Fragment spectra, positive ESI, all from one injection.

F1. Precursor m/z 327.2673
95.0856 35 C7H11+
109.1011 53 C8H13+
121.1010 39 C9H13+
123.1164 22 C9H15+
139.1117 13 C9H15O+
159.1163 25 C12H15+
173.1320 14 C13H17+
175.1478 26 C13H19+
185.1324 15 C14H17+
199.1479 33 C15H19+
201.1631 22 C15H21+
269.2264 39 C20H29+ (C3H6O lost)
309.2556 66
327.2673 100 C23H35O+ (precursor)
Result: Ion formula C23H35O+; adduct and structure open. Retention time: 485 s.

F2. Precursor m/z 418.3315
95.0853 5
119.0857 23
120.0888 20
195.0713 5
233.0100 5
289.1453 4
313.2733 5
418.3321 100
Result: Ion formula probably C26H44NO3+. Retention time: 339 s.

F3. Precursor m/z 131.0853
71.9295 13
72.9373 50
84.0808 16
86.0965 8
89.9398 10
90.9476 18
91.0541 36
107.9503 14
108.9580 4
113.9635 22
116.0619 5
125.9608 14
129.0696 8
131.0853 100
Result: Fragments with one fitting formula: 129.0696 C10H9+, 91.0541 C7H7+. Often a marker: 91.0541 (benzyl or tropylium); isomers are possible. Formula: undetermined. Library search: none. Retention time: 162 s.

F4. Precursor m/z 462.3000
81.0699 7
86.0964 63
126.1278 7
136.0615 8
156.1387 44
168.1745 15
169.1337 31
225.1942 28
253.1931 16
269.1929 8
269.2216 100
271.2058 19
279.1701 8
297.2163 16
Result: Fragments with one fitting formula: 169.1337 C9H17N2O+, 168.1745 C11H22N+, 156.1387 C9H18NO+, 136.0615 C5H6N5+, 126.1278 C8H16N+, 86.0964 C5H12N+, 81.0699 C6H9+. Often a marker: 86.0964 (leucine or isoleucine immonium); isomers are possible. Formula: undetermined. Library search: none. Retention time: 285 s.

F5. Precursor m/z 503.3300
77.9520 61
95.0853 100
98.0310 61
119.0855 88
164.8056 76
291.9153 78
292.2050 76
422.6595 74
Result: Ion formula probably C29H47N2O3S+. Retention time: 339 s.

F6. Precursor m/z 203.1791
81.0699 15 C6H9+
93.0698 13 C7H9+
95.0855 26 C7H11+
105.0698 36 C8H9+ (C7H14 lost)
107.0855 18 C8H11+ (C7H12 lost)
109.1010 27 C8H13+ (C7H10 lost)
119.0853 28 C9H11+ (C6H12 lost)
121.1012 15 C9H13+ (C6H10 lost)
133.1011 54 C10H13+ (C5H10 lost)
147.1168 46 C11H15+ (C4H8 lost)
161.1324 21 C12H17+ (C3H6 lost)
162.0547 58
175.1475 12 C13H19+ (C2H4 lost)
203.1791 100 C15H23+ (precursor)
Result: Ion formula C15H23+; adduct and structure open. Retention time: 336 s.

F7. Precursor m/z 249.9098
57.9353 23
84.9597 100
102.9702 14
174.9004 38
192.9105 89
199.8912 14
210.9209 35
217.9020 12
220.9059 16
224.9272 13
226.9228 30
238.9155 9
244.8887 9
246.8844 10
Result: Likely inorganic or metal-containing ion. Retention time: 718 s.

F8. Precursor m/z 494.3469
70.9720 6
84.0801 6 C5H10N+
85.0285 100 C4H5O2+
123.0441 49 C7H7O2+
333.2422 30 C21H33O3+
494.3502 46 C28H48NO6+ (precursor)
Result: Ion formula probably C28H48NO6+. Retention time: 312 s.

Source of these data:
Sample origin: Mus musculus
MS platform: Q Exactive
Sleep: sleep deprivation
Method: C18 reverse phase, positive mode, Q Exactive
Extract: methanol-water (1:1)
Time: post stress
Latitude and longitude as deposited: 42.06 N, 87.67 W
Strain: C57BL/6N
Treatment: MV
Material: stool
Study: ONR Primary - Stool
Accession: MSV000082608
